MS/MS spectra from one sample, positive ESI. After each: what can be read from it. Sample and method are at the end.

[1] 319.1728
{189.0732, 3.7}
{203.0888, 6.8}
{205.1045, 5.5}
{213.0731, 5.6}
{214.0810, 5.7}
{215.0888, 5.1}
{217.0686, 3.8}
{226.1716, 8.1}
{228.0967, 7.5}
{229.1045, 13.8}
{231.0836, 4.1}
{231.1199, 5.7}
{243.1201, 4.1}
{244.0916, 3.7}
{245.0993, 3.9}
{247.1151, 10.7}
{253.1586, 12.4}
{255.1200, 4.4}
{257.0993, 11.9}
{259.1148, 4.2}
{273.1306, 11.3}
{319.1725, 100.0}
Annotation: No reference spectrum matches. Candidate ion formulas, none certain: C19H27O2S+ 0.21. Losses from the precursor: C2H6O to 273.1306. Elutes at 9.1 min.

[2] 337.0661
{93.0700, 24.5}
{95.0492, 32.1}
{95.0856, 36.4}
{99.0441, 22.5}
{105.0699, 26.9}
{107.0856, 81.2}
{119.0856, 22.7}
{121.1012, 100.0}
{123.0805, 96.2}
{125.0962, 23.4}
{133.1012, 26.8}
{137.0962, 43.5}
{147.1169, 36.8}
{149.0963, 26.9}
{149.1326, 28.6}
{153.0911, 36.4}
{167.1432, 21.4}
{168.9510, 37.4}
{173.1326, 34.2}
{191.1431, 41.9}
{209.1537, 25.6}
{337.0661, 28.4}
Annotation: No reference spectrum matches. No confident formula. Fragments with one fitting formula: 133.1012 C10H13+, 125.0962 C8H13O+, 121.1012 C9H13+, 119.0856 C9H11+, 107.0856 C8H11+, 105.0699 C8H9+, 99.0441 C5H7O2+, 95.0856 C7H11+, 95.0492 C6H7O+, 93.0700 C7H9+. Elutes at 8.7 min.

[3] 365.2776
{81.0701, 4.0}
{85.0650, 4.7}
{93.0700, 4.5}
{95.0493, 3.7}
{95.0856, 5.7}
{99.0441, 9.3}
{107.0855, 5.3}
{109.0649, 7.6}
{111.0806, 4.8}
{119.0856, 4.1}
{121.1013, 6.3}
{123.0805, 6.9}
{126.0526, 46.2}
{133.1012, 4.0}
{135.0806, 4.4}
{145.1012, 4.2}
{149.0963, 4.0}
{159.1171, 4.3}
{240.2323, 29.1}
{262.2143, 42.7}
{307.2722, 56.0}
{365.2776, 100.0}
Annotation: Likely Lauramidopropyl betaine, CCCCCCCCCCCC(=O)NCCC[N+](C)(C)CC(=O)[O-] or a close isomer (C19H38N2O3, [M+Na]+). Class: Carboxylic acids and derivatives. Estimated probability 0.86. Elutes at 8.6 min.
Peaks:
81.0701 C6H9+
85.0650 C5H9O+
93.0700 C7H9+
95.0493 C6H7O+
95.0856 C7H11+
99.0441 C5H7O2+
107.0855 C8H11+
109.0649 C7H9O+
111.0806 C7H11O+
119.0856 C9H11+
121.1013 C9H13+
126.0526 C4H9NNaO2+
133.1012 C10H13+
135.0806 C9H11O+
145.1012 C11H13+
149.0963 C10H13O+
159.1171 C12H15+
240.2323 C15H30NO+ (C4H8NNaO2 lost)
262.2143 C15H29NNaO+ (C4H9NO2 lost)
307.2722 C17H36N2NaO+ (C2H2O2 lost)
365.2776 C19H38N2NaO3+ precursor
Ranked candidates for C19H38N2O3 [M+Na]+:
Lauramidopropyl betaine, CCCCCCCCCCCC(=O)NCCC[N+](C)(C)CC(=O)[O-] (0.86)
other (0.14)

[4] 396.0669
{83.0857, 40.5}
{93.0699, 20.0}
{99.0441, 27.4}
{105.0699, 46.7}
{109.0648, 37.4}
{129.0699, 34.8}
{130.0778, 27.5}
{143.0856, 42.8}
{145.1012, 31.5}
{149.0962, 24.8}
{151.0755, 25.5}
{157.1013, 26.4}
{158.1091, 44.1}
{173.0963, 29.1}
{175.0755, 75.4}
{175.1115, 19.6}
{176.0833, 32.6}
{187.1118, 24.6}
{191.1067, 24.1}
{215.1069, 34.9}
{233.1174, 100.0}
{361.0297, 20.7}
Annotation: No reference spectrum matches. Candidate ion formulas, none certain: C11H20NNaO11P+ 0.14; C18H19ClNO5S+ 0.10. Losses from the precursor: H2O + NH3 to 361.0297. Fragments with one fitting formula: 157.1013 C12H13+, 151.0755 C9H11O2+, 149.0962 C10H13O+, 145.1012 C11H13+, 143.0856 C11H11+, 129.0699 C10H9+, 109.0648 C7H9O+, 105.0699 C8H9+, 99.0441 C5H7O2+, 93.0699 C7H9+, 83.0857 C6H11+. Elutes at 8.7 min.

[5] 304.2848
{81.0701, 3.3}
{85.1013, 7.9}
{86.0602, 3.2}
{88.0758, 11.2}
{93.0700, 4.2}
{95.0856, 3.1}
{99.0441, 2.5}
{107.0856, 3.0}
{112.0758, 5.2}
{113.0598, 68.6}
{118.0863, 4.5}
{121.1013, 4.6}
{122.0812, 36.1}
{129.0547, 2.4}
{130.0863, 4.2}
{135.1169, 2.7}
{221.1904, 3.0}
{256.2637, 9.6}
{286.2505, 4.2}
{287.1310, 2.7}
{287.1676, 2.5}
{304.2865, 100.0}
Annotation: Best ion formula, uncertain: C17H38NO3+. Estimated probability 0.55. Elutes at 8.8 min.
Peaks:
81.0701 C6H9+
85.1013 C6H13+
86.0602 C4H8NO+
88.0758 C4H10NO+
93.0700 C7H9+
95.0856 C7H11+
107.0856 C8H11+ (C9H27NO3 lost)
112.0758 C6H10NO+ (C11H28O2 lost)
113.0598 C6H9O2+ (C11H29NO lost)
118.0863 C5H12NO2+ (C12H26O lost)
121.1013 C9H13+ (C8H25NO3 lost)
122.0812 C4H12NO3+ (C13H26 lost)
130.0863 C6H12NO2+ (C11H26O lost)
256.2637 C16H34NO+ (CH4O2 lost)
304.2865 C17H38NO3+ precursor
Ranked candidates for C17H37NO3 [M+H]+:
N,N-bis(2-hydroxyethyl)tridecan-1-amine oxide, CCCCCCCCCCCCC[N+]([O-])(CCO)CCO (0.44)
other (0.56)

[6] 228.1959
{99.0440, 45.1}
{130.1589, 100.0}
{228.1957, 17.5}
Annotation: Ion C13H26NO2+, likely [M+H]+ of C13H25NO2; structure open. Estimated probability 0.90. Elutes at 8.9 min.
Peaks:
99.0440 C5H7O2+ (C8H19N lost)
130.1589 C8H20N+ (C5H6O2 lost)
228.1957 C13H26NO2+ precursor
Ranked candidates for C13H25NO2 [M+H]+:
N-octyl-4-oxopentanamide, CCCCCCCCNC(=O)CCC(C)=O (0.35)
other (0.65)

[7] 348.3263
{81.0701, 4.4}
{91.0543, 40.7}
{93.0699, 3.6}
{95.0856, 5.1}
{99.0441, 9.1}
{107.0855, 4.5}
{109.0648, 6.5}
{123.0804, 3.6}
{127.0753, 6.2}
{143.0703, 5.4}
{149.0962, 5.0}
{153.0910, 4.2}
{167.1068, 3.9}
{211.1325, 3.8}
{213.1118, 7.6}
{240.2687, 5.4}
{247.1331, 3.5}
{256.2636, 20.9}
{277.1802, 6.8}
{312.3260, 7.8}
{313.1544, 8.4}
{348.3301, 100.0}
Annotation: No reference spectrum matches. Candidate ion formulas, none certain: C23H42NO+ 0.26. Fragments with one fitting formula: 149.0962 C10H13O+, 143.0703 C7H11O3+, 127.0753 C7H11O2+, 109.0648 C7H9O+, 107.0855 C8H11+, 99.0441 C5H7O2+, 95.0856 C7H11+, 93.0699 C7H9+, 91.0543 C7H7+, 81.0701 C6H9+. Possible markers: 91.0543 (benzyl or tropylium). Elutes at 9.1 min.

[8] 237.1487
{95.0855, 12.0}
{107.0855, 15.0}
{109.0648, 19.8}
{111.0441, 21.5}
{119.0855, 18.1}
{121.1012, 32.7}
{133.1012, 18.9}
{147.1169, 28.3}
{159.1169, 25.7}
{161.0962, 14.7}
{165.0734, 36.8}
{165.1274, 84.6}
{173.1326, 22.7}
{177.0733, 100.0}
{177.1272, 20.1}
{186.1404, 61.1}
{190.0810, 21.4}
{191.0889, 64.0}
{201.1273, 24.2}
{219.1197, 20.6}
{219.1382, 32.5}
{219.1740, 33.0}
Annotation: Ion formula C14H21O3+; adduct and structure open. Estimated probability 0.98. Elutes at 8.7 min.
Peaks:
95.0855 C7H11+ (C7H10O3 lost)
107.0855 C8H11+ (C6H10O3 lost)
109.0648 C7H9O+ (C7H12O2 lost)
111.0441 C6H7O2+ (C8H14O lost)
119.0855 C9H11+ (C5H10O3 lost)
121.1012 C9H13+ (C5H8O3 lost)
133.1012 C10H13+ (C4H8O3 lost)
147.1169 C11H15+ (C3H6O3 lost)
159.1169 C12H15+ (C2H6O3 lost)
161.0962 C11H13O+ (C3H8O2 lost)
165.1274 C11H17O+ (C3H4O2 lost)
173.1326 C13H17+ (CH2O2 + H2O lost)
177.1272 C12H17O+ (C2H4O2 lost)
201.1273 C14H17O+ (2 H2O lost)
219.1382 C14H19O2+ (H2O lost)

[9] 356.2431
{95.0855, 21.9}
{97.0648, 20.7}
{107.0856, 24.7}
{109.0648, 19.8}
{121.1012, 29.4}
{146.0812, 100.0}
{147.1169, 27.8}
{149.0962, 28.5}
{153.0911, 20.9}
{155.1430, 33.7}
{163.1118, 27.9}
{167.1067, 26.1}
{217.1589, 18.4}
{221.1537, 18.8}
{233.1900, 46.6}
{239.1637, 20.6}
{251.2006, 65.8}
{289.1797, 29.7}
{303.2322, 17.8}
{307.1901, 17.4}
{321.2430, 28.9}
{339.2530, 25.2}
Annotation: Best ion formula, uncertain: C19H34NO5+. Estimated probability 0.84. Elutes at 9.0 min.
Peaks:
95.0855 C7H11+
97.0648 C6H9O+
107.0856 C8H11+
109.0648 C7H9O+
121.1012 C9H13+
147.1169 C11H15+
149.0962 C10H13O+
153.0911 C9H13O2+
155.1430 C10H19O+
163.1118 C11H15O+ (C8H19NO4 lost)
167.1067 C10H15O2+ (C9H19NO3 lost)
221.1537 C14H21O2+ (C5H13NO3 lost)
233.1900 C16H25O+ (C3H9NO4 lost)
239.1637 C14H23O3+ (C5H11NO2 lost)
251.2006 C16H27O2+ (C3H7NO3 lost)
289.1797 C18H25O3+ (CH9NO2 lost)
307.1901 C18H27O4+ (CH7NO lost)

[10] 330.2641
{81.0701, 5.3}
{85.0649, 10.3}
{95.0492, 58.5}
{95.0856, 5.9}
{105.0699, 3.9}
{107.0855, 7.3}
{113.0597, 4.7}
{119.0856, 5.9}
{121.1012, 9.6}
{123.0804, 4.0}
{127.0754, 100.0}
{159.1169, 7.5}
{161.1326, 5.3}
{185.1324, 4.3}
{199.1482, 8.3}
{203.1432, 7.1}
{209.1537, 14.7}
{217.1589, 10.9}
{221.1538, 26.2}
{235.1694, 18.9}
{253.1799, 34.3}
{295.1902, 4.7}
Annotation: Ion C18H36NO4+, likely [M+NH4]+ of C18H32O4; structure open. Estimated probability 0.88. Elutes at 9.0 min.
Peaks:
81.0701 C6H9+
85.0649 C5H9O+
95.0492 C6H7O+
95.0856 C7H11+
107.0855 C8H11+
113.0597 C6H9O2+
119.0856 C9H11+
121.1012 C9H13+
127.0754 C7H11O2+
159.1169 C12H15+ (C6H21NO4 lost)
161.1326 C12H17+ (C6H19NO4 lost)
199.1482 C15H19+ (C3H17NO4 lost)
217.1589 C15H21O+ (C3H15NO3 lost)
235.1694 C15H23O2+ (C3H13NO2 lost)
253.1799 C15H25O3+ (C3H11NO lost)

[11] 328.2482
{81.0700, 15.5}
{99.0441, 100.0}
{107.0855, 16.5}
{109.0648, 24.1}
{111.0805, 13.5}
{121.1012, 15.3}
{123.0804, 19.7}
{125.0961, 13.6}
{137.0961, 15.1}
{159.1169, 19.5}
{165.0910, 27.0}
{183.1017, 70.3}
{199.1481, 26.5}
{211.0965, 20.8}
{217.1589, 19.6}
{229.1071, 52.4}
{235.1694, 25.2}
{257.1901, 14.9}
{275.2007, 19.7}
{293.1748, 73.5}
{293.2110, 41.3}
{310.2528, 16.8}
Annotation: Best ion formula, uncertain: C18H34NO4+. Estimated probability 0.78. Elutes at 8.6 min.
Peaks:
81.0700 C6H9+
99.0441 C5H7O2+
107.0855 C8H11+
109.0648 C7H9O+
111.0805 C7H11O+
121.1012 C9H13+
125.0961 C8H13O+
137.0961 C9H13O+ (C9H21NO3 lost)
159.1169 C12H15+ (C6H19NO4 lost)
165.0910 C10H13O2+ (C8H21NO2 lost)
183.1017 C10H15O3+ (C8H19NO lost)
199.1481 C15H19+ (C3H15NO4 lost)
217.1589 C15H21O+ (C3H13NO3 lost)
235.1694 C15H23O2+ (C3H11NO2 lost)
257.1901 C18H25O+ (H9NO3 lost)
275.2007 C18H27O2+ (2 H2O + NH3 lost)
293.2110 C18H29O3+ (H2O + NH3 lost)

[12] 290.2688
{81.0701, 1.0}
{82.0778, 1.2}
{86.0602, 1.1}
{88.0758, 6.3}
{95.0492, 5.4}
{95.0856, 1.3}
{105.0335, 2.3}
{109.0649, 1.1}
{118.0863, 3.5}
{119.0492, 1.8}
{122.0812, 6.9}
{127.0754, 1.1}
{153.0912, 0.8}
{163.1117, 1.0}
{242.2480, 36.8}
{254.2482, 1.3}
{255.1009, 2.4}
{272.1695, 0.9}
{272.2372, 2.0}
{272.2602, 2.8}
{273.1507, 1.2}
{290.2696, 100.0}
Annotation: Ion C16H36NO3+, likely [M+H]+ of C16H35NO3; structure open. Estimated probability 0.74. Elutes at 8.6 min.
Peaks:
88.0758 C4H10NO+
95.0492 C6H7O+ (C10H29NO2 lost)
118.0863 C5H12NO2+ (C11H24O lost)
122.0812 C4H12NO3+ (C12H24 lost)
242.2480 C15H32NO+ (CH4O2 lost)
290.2696 C16H36NO3+ precursor
Ranked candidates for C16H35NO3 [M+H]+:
N,N-bis(2-hydroxyethyl)dodecan-1-amine oxide, CCCCCCCCCCCC[N+]([O-])(CCO)CCO (0.46)
other (0.54)

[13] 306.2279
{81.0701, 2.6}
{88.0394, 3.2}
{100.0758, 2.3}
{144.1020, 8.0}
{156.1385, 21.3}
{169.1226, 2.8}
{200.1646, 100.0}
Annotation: Ion C15H32NO5+, likely [M+H]+ of C15H31NO5; structure open. Estimated probability 0.89. Elutes at 8.8 min.
Peaks:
144.1020 C7H14NO2+ (C8H18O3 lost)
156.1385 C9H18NO+ (C6H14O4 lost)
200.1646 C11H22NO2+ (C4H10O3 lost)
Ranked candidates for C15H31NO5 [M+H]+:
CCCCN(CCCC)C(=O)OCCOCCOCCO (in silico) (0.13)
other (0.87)

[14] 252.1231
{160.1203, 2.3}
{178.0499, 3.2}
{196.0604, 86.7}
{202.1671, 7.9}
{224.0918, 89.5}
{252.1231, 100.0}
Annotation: Likely CCOC(=O)c1cc(C(=O)OCC)c(C)nc1C (C13H17NO4, [M+H]+). Class: Pyridines and derivatives. Estimated probability 0.73. Elutes at 9.1 min.
Peaks:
196.0604 C9H10NO4+ (C4H8 lost)
224.0918 C11H14NO4+ (C2H4 lost)
252.1231 C13H18NO4+ precursor
Ranked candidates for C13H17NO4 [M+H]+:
CCOC(=O)c1cc(C(=O)OCC)c(C)nc1C (0.73)
diethyl 2-ethylpyridine-3,5-dicarboxylate, CCOC(=O)c1cnc(CC)c(C(=O)OCC)c1 (0.08)
other (0.19)

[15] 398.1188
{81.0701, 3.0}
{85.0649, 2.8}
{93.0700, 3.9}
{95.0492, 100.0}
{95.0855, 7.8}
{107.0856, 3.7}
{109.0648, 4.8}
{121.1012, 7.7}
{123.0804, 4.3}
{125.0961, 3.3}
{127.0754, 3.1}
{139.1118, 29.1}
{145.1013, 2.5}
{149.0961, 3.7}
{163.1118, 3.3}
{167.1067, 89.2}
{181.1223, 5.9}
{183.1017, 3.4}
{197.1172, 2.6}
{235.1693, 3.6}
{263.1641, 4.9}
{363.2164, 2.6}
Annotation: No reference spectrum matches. Candidate ion formulas, none certain: C25H17FNO3+ 0.35; C16H20N3O9+ 0.10. Fragments with one fitting formula: 139.1118 C9H15O+, 121.1012 C9H13+, 95.0855 C7H11+, 95.0492 C6H7O+. Elutes at 8.9 min.

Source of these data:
Source given for the study: environmental samples
Instrument: Q Exactive
Study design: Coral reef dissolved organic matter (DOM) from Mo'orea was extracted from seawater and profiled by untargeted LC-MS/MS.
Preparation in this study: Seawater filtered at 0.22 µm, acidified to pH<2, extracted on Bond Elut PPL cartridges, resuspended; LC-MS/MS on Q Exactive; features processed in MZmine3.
Material: seawater DOM (PPL extract)
Method: Q Exactive LC-MS/MS, PPL extract
Setting: coral reef, Mo'orea
Project: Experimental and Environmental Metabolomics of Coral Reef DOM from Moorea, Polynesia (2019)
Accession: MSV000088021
